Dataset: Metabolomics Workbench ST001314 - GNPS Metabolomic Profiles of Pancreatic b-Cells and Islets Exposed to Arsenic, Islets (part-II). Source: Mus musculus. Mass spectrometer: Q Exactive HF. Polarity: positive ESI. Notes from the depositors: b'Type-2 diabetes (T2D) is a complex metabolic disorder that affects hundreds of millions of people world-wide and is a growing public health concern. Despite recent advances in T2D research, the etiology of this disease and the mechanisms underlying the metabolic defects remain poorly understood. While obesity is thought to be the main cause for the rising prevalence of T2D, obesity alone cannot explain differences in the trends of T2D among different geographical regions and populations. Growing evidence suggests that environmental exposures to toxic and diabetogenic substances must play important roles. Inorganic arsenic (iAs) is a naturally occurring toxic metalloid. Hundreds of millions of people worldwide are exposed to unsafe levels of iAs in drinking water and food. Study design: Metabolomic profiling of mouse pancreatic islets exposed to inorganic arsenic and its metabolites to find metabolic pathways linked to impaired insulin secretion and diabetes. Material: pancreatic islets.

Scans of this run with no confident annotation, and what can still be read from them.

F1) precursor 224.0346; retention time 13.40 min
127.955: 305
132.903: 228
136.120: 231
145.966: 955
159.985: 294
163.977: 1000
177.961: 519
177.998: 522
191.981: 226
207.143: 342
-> Likely inorganic or metal-containing ion. Confidence 0.80.

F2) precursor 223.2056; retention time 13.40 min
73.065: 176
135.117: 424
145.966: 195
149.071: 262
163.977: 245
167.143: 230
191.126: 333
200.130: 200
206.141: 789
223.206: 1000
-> Likely formula C15H26O ([M+H]+, ion C15H27O+).

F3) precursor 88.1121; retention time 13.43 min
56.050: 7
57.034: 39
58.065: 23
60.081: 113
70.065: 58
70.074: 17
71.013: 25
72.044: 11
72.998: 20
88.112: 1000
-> Likely formula C5H13N ([M+H]+, ion C5H14N+).

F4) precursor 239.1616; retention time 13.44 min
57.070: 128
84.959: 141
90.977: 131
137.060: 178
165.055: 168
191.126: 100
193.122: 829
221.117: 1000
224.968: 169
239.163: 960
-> Tentative composition C12H24NaO3+. This spectrum alone may not be enough to confirm it. Some main peaks are unassigned, so the spectrum may be mixed.

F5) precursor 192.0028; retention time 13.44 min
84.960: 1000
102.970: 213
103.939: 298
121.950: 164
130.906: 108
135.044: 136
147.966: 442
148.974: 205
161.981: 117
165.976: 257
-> Likely inorganic or metal-containing ion. Confidence 0.80.

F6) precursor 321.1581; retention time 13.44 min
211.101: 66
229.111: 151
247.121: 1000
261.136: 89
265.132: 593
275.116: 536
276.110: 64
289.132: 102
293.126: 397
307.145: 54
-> Neutral losses: C2H4 to 293.126, CH4O to 289.132, C2H6O to 275.116.

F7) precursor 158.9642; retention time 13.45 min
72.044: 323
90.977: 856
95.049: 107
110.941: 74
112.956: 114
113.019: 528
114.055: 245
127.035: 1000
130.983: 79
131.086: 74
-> No confident match or formula.

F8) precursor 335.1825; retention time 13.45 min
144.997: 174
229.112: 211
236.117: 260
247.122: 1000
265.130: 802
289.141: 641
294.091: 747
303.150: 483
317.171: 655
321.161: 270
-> Neutral losses: H2O to 317.171, C2H6O to 289.141.

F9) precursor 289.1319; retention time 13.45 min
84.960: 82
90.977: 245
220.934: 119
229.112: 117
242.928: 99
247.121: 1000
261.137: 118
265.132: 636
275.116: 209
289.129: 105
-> Neutral losses: CO to 261.137, C2H2O to 247.121, C2H4O2 to 229.112.

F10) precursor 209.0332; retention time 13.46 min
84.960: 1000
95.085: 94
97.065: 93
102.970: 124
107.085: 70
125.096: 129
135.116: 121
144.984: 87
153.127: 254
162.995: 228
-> No confident match or formula.

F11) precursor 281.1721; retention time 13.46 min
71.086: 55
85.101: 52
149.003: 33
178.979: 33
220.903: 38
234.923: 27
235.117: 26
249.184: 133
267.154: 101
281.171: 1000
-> Tentative composition C14H26NaO4+. This spectrum alone may not be enough to confirm it.

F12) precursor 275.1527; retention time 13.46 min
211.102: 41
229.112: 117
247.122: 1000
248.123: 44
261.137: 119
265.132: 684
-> Likely metal adduct ion. This scan alone may not settle the call. Confidence 0.71.

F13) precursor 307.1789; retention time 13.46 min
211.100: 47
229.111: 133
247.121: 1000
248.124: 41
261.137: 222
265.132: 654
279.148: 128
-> Likely metal adduct ion. Confidence 0.58.

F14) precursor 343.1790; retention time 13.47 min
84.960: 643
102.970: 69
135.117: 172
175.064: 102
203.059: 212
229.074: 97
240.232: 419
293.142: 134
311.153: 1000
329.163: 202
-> Neutral losses: CH4O to 311.153.

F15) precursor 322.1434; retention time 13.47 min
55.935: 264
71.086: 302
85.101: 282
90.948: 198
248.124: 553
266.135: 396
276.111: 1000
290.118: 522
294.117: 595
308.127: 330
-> Not annotated.
